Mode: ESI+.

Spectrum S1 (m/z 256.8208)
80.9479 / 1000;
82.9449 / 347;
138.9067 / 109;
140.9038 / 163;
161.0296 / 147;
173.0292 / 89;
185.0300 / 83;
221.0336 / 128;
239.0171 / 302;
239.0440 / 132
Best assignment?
Likely inorganic or metal-containing ion. Eluted at 166 s.

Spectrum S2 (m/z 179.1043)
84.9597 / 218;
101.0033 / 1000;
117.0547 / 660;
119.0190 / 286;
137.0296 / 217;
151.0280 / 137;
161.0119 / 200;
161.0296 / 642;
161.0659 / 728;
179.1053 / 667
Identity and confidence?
Composition C9H16NaO2+; not identified further. This ion alone may not settle the call. Much of the strong signal is not assigned to this ion. Eluted at 153 s.

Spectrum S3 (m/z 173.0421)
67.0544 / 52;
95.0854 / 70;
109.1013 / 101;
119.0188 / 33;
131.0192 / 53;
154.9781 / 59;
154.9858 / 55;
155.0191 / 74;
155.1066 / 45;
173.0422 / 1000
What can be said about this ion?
Unknown. Eluted at 154 s.

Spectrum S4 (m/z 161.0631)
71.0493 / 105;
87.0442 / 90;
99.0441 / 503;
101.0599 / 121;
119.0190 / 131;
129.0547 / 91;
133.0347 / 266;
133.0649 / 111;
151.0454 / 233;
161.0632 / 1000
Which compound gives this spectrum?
Tentative composition C7H13O2S+. This spectrum alone may not be enough to confirm it. Eluted at 170 s.

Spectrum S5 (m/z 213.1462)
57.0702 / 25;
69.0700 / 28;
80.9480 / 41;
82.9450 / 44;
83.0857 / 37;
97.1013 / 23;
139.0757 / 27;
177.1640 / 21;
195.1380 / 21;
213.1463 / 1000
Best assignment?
Tentative composition C10H22NaO3+. This ion alone may not settle the call. Eluted at 159 s.

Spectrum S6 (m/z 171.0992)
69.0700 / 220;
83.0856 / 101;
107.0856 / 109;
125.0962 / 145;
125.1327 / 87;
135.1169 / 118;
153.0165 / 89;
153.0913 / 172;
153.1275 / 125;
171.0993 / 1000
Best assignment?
Unknown. Eluted at 153 s.

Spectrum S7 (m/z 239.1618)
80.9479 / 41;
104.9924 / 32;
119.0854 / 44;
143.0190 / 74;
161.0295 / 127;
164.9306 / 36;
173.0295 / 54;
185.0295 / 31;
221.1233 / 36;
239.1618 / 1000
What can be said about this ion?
Tentative composition C12H24NaO3+. This ion alone may not settle the call. Eluted at 154 s.

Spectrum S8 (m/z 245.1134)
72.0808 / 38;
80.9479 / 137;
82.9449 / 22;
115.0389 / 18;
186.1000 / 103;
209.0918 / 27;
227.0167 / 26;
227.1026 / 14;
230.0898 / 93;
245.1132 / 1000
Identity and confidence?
Composition C10H17N2O5+; not identified further. Class: Carboxylic acids and derivatives. Eluted at 160 s.
Peaks:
- 245.1132 precursor
- 230.0898 C9H14N2O5+•
- 227.1026 C10H15N2O4+
- 209.0918 C10H13N2O3+
- 115.0389 C5H7O3+
- 72.0808 C4H10N+

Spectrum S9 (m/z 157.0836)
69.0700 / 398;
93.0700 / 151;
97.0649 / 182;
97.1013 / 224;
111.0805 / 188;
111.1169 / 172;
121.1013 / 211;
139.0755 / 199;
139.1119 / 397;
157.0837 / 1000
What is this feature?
Likely formula C6H14O3 ([M+Na]+, ion C6H14NaO3+). Eluted at 151 s.

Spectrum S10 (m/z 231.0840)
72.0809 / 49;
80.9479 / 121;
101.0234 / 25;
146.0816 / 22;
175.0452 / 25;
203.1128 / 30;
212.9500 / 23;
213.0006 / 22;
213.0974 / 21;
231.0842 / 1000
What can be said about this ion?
By mass alone: 72.0809 C4H10N+. Eluted at 154 s.

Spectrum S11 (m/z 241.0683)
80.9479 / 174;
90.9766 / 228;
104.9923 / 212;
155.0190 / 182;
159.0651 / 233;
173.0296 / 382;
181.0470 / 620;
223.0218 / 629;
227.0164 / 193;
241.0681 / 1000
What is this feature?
Composition C9H14NaO6+; not identified further. Eluted at 156 s.

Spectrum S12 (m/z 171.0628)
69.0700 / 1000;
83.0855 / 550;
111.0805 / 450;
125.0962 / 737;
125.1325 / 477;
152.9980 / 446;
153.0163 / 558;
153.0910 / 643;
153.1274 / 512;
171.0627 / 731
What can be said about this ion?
Likely formula C6H12O4 ([M+Na]+, ion C6H12NaO4+). Eluted at 167 s.

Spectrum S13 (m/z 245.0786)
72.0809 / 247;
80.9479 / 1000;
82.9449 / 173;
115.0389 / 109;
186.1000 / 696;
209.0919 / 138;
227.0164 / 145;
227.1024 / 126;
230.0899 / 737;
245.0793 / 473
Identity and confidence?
Composition C12H14NaO4+; not identified further. This ion alone may not settle the call. Eluted at 165 s.

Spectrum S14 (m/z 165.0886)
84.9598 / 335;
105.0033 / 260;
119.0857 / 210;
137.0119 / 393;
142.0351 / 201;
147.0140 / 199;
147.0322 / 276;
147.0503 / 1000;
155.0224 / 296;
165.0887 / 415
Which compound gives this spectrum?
No annotation. Eluted at 151 s.

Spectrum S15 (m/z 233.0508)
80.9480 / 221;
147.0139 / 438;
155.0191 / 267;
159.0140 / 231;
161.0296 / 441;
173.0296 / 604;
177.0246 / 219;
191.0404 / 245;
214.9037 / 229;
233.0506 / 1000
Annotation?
Neutral losses: C2H2O to 191.0404, C2H4O2 to 173.0296. Eluted at 159 s.

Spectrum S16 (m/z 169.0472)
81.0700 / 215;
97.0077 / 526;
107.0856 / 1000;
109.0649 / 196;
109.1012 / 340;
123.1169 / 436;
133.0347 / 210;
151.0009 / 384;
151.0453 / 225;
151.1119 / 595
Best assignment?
Tentative composition C6H10NaO4+. Much of the strong signal is not assigned to this ion. Eluted at 166 s.

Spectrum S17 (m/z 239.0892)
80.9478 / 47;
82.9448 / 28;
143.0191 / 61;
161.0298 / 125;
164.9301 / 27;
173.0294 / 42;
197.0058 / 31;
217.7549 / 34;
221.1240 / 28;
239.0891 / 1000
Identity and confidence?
Tentative composition C10H16NaO5+. This ion alone may not settle the call. Eluted at 159 s.

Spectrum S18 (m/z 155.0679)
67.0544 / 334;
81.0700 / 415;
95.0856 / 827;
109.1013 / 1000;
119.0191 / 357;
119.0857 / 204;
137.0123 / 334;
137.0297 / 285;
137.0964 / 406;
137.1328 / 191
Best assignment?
Tentative composition C6H12NaO3+. Much of the strong signal is not assigned to this ion. Eluted at 163 s.

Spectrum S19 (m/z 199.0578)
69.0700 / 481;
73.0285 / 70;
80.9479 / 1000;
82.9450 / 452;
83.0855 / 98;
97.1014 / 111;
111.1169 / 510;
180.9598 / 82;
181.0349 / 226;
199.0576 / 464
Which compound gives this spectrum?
Tentative composition C7H12NaO5+. Much of the strong signal is not assigned to this ion. Eluted at 166 s.

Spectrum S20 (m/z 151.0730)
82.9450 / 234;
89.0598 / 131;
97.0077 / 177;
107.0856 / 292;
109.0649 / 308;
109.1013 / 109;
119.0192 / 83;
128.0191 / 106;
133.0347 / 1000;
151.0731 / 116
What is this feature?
By mass alone: 109.0649 C7H9O+, 89.0598 C4H9O2+. Eluted at 152 s.

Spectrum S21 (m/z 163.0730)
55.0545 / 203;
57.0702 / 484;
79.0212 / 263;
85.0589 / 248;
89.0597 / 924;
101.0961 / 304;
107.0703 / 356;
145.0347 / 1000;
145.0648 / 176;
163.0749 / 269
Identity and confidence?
Tentative composition C10H11O2+. Eluted at 167 s.

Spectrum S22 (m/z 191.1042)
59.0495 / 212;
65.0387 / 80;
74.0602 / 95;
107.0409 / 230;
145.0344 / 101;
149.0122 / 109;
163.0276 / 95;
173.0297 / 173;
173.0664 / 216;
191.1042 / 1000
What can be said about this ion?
Tentative composition C10H16NaO2+. Eluted at 155 s.

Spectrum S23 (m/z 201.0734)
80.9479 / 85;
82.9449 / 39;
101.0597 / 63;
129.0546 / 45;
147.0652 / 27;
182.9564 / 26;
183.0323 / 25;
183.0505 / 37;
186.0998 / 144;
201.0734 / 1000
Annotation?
Tentative composition C7H14NaO5+. Eluted at 152 s.

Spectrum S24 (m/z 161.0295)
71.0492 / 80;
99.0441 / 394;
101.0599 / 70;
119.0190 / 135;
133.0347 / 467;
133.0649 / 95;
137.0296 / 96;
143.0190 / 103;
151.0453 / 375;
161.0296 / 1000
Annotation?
Neutral losses: H2O to 143.0190, CO to 133.0347, C2H2O to 119.0190. Eluted at 159 s.

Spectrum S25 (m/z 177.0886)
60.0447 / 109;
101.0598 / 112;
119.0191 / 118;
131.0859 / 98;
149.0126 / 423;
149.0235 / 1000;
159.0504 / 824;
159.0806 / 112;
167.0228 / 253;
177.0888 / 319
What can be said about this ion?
Composition C9H14NaO2+; not identified further. This ion alone may not settle the call. Eluted at 161 s.

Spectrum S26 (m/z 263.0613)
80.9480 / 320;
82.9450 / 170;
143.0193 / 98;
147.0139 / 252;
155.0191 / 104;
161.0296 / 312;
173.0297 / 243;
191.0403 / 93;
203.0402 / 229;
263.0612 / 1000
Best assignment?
Neutral losses: C2H4O2 to 203.0402. Eluted at 157 s.

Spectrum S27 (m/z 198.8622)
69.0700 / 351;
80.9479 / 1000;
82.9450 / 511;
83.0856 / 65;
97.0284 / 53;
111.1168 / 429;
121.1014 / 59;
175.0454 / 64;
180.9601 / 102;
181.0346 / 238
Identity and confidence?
Unknown. Eluted at 168 s.

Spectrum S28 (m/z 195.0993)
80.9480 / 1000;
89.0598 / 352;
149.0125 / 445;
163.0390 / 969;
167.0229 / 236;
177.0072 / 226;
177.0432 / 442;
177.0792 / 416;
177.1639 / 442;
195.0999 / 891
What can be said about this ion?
By mass alone: 89.0598 C4H9O2+. Possible markers: 89.0598 (polyethylene glycol unit). Eluted at 164 s.

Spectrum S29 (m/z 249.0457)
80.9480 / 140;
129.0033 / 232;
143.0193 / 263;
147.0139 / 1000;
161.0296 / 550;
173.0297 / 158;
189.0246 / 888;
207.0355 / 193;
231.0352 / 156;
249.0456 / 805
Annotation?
Ranked ion formulas (unconfirmed): C9H14ClN2O2S+ 0.43; C8H14N2O3PS+ 0.18. Neutral losses: H2O to 231.0352, C2H2O to 207.0355, C2H4O2 to 189.0246. Eluted at 163 s.

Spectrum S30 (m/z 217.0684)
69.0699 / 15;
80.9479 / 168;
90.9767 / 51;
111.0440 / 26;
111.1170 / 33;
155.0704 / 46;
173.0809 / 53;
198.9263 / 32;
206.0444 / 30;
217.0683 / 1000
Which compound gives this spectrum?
Tentative composition C7H14NaO6+. This ion alone may not settle the call. Eluted at 150 s.

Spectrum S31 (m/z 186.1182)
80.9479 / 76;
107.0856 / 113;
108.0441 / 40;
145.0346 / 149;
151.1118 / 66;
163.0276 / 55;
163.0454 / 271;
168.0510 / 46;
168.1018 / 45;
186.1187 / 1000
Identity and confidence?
Tentative composition C8H18NaO3+. What was isolated is the M+1 isotope of that ion. Eluted at 153 s.

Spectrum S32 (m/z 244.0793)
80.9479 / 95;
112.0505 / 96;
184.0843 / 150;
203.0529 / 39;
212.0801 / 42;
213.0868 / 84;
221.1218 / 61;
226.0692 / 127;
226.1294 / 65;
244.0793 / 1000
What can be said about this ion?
Tentative composition C8H15NNaO6+. This ion alone may not settle the call. Eluted at 165 s.

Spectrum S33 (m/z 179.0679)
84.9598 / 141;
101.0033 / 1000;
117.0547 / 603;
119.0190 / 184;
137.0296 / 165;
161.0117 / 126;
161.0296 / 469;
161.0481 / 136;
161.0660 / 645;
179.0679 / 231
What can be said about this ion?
By mass alone: 117.0547 C5H9O3+. Eluted at 161 s.

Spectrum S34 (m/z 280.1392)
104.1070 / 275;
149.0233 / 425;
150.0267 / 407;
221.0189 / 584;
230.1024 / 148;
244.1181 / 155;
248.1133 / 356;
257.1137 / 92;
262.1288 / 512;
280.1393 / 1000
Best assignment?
Likely formula C11H21NO7 ([M+H]+, ion C11H22NO7+). Eluted at 170 s.
Peaks:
- 280.1393 precursor
- 262.1288 C11H20NO6+
- 248.1133 C10H18NO6+
- 244.1181 C11H18NO5+
- 230.1024 C10H16NO5+
- 149.0233 C8H5O3+
- 104.1070 C5H14NO+

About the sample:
Source given for the study: environmental samples
Sample metadata: material: algae extract 5% in marine DOM; extract: PPL solid-phase extraction; method: laboratory 24
Project: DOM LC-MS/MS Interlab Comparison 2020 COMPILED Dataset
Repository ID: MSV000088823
